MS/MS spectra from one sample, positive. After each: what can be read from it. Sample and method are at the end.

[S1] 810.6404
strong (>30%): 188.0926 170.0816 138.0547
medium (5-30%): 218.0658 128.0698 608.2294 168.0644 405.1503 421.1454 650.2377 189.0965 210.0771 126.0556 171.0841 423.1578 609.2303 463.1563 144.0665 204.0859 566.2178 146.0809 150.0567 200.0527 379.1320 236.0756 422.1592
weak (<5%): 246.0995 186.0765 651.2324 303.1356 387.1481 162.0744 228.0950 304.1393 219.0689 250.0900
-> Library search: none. No confident formula. By mass alone: 146.0809 C6H12NO3+, 144.0665 C6H10NO3+, 126.0556 C6H8NO2+. Observed at 147 s.

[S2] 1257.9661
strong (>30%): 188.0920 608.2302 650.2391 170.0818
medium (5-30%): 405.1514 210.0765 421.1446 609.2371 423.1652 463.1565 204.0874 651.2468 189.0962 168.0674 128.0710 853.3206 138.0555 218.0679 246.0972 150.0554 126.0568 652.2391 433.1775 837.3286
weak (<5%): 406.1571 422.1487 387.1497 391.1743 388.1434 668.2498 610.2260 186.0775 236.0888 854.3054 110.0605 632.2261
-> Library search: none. No confident formula. By mass alone: 138.0555 C7H8NO2+, 128.0710 C6H10NO2+. Observed at 158 s.

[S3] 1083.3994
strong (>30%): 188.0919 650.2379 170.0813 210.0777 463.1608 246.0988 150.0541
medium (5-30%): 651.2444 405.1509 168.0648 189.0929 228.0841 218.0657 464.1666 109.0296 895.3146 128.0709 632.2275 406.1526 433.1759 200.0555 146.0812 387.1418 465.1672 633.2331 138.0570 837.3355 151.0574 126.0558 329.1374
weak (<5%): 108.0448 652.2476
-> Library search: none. No confident formula. By mass alone: 146.0812 C6H12NO3+, 126.0558 C6H8NO2+, 109.0296 C6H5O2+. Observed at 174 s.

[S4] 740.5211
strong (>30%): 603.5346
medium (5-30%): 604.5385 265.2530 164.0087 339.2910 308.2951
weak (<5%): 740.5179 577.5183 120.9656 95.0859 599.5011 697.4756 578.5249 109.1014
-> Tentatively the lipid PE 34:1 (C39H76NO8P, [M+Na]+). This scan alone may not settle the call. Observed at 391 s.
Annotated peaks: m/z 740.5179 C39H76NNaO8P+ precursor | m/z 603.5346 C37H72NaO4+ | m/z 339.2910 C21H39O3+ | m/z 265.2530 C18H33O+ | m/z 164.0087 C2H8NNaO4P+

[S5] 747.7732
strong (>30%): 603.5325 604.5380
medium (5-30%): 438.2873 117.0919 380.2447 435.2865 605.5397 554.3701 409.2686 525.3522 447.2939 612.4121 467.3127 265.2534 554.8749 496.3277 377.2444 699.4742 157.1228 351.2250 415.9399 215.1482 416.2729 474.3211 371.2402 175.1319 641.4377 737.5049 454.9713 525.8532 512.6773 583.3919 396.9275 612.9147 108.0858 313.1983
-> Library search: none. No confident formula. By mass alone: 157.1228 C9H17O2+, 117.0919 C6H13O2+. Observed at 461 s.

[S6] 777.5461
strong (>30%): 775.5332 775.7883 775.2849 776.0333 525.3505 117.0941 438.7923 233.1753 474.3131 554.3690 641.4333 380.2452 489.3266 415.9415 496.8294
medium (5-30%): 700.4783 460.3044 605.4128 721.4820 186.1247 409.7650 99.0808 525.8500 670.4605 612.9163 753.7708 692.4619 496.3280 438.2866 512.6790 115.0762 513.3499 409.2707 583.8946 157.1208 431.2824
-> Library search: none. No confident formula. By mass alone: 115.0762 C6H11O2+, 99.0808 C6H11O+. Observed at 500 s.

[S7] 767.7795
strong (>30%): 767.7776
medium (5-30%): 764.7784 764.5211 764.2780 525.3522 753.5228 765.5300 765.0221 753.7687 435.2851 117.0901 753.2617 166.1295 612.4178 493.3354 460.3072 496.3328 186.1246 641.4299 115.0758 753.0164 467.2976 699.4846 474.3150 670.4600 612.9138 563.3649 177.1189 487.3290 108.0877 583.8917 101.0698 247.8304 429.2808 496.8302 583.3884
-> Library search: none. No confident formula. By mass alone: 115.0758 C6H11O2+. Observed at 528 s.

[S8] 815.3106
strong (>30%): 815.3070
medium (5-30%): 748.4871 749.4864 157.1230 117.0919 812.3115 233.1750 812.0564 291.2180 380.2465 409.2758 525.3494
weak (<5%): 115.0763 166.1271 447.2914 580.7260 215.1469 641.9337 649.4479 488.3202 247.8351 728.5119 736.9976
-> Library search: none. No confident formula. By mass alone: 157.1230 C9H17O2+, 117.0919 C6H13O2+, 115.0763 C6H11O2+. Observed at 549 s.

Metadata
Sample origin: Escherichia coli
Acquired on: impact HD
Study design: An Akkermansia muciniphila biosynthetic gene cluster cloned in a vector (pCap05) was expressed in E. coli BL21. Extracts of BL21 cultures carrying the vector are compared with other cultures, the native Akkermansia, and media blanks to find the cluster's products.
Sample metadata: genotype: carries pCap05 vector with Akkermansia BGC; extract: methanol-water (4:1); strain: BL21
Study: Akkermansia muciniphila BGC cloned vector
